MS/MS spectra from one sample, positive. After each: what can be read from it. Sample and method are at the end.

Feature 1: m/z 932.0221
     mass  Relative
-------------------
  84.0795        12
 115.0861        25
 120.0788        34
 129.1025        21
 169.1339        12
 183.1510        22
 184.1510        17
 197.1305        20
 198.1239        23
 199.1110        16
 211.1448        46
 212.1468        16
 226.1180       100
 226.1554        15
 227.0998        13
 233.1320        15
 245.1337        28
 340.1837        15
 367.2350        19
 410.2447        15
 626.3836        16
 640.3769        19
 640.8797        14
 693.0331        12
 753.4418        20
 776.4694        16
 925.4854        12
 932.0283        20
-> Fragments with one fitting formula: 169.1339 C9H17N2O+, 129.1025 C6H13N2O+, 115.0861 C5H11N2O+. No confident formula. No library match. Eluted at 279 s.

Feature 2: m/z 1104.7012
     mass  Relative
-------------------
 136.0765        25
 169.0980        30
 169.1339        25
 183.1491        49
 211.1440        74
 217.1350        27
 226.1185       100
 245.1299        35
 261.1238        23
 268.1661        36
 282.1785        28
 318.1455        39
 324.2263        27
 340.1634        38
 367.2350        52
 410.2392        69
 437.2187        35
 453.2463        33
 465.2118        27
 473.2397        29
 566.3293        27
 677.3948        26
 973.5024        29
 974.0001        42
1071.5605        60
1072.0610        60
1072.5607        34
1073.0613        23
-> Fragments with one fitting formula: 169.1339 C9H17N2O+, 136.0765 C8H10NO+. Often a marker: 136.0765 (tyrosine immonium); isomers are possible. No confident formula. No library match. Eluted at 284 s.

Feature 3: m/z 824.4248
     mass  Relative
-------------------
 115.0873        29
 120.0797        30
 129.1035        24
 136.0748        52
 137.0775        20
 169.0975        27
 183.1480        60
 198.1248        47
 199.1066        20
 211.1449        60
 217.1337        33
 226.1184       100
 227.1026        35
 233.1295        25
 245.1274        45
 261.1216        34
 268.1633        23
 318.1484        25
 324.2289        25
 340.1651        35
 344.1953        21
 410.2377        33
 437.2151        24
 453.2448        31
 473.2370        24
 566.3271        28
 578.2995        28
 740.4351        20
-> Fragments with one fitting formula: 115.0873 C5H11N2O+. No confident formula. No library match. Eluted at 287 s.

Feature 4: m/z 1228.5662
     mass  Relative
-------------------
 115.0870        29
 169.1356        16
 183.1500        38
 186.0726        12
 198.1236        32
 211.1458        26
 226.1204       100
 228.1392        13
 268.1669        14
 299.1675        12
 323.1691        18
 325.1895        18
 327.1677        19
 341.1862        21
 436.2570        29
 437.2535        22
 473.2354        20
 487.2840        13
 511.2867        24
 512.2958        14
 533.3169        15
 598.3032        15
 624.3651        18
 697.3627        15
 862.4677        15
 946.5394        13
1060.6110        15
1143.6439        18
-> Fragments with one fitting formula: 115.0870 C5H11N2O+. No confident formula. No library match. Eluted at 304 s.

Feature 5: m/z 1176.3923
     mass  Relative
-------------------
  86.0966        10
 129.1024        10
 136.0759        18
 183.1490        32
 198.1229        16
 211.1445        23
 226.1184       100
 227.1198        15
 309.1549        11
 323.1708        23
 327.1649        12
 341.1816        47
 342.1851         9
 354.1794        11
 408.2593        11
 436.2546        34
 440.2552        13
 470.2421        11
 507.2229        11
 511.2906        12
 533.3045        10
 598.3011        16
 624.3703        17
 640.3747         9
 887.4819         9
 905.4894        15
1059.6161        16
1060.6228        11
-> Fragments with one fitting formula: 136.0759 C8H10NO+, 129.1024 C6H13N2O+, 86.0966 C5H12N+. Often a marker: 136.0759 (tyrosine immonium); isomers are possible. No confident formula. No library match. Eluted at 305 s.

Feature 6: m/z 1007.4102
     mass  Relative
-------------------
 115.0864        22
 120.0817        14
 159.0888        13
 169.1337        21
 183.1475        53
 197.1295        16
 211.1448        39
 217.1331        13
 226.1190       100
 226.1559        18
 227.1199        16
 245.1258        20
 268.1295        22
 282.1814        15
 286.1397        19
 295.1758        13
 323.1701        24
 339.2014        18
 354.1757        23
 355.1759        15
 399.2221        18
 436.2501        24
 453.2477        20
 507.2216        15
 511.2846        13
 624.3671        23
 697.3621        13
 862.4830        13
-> Fragments with one fitting formula: 169.1337 C9H17N2O+, 115.0864 C5H11N2O+. No confident formula. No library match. Eluted at 312 s.

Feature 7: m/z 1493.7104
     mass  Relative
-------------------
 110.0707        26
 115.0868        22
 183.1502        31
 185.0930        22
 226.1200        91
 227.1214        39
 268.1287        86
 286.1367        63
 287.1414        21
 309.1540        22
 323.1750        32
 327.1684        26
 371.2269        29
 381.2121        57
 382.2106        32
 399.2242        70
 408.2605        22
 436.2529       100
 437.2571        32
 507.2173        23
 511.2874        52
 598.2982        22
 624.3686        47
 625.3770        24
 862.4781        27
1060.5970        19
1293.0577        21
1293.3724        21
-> Fragments with one fitting formula: 115.0868 C5H11N2O+, 110.0707 C5H8N3+. Often a marker: 110.0707 (histidine immonium); isomers are possible. No confident formula. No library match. Eluted at 313 s.

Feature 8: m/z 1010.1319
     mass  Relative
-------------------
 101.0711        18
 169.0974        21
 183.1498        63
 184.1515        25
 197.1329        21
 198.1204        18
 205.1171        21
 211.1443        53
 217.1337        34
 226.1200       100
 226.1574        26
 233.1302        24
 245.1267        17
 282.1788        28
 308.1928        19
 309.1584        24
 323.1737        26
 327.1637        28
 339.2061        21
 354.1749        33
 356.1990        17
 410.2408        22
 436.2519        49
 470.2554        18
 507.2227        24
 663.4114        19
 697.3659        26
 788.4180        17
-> Fragments with one fitting formula: 101.0711 C4H9N2O+. No confident formula. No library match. Eluted at 322 s.

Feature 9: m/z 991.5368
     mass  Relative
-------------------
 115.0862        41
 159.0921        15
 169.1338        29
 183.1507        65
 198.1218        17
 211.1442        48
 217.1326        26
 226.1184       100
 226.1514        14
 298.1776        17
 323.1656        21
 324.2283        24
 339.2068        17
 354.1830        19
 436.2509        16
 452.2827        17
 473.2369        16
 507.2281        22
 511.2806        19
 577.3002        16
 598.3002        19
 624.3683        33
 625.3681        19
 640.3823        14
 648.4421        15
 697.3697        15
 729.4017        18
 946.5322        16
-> Fragments with one fitting formula: 169.1338 C9H17N2O+, 159.0921 C10H11N2+, 115.0862 C5H11N2O+. Often a marker: 159.0921 (tryptophan immonium); isomers are possible. No confident formula. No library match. Eluted at 322 s.

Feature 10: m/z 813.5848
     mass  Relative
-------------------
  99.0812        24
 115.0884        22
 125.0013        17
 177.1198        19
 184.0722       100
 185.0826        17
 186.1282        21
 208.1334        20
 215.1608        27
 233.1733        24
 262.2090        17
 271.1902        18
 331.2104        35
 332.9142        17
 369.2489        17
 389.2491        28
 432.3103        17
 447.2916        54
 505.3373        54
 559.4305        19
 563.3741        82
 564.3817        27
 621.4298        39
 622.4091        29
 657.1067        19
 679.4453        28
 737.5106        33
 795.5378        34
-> Fragments with one fitting formula: 99.0812 C6H11O+. No confident formula. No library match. Eluted at 588 s.

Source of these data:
Source: Homo sapiens
Mass spectrometer: maXis
Study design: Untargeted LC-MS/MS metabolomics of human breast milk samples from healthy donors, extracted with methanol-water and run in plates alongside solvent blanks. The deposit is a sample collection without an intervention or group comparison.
Sample: clinical group: healthy; extract: methanol-water (4:1); material: breast milk; method: positive ESI, C18 RP-UPLC, maXis Impact, 5 uL injection
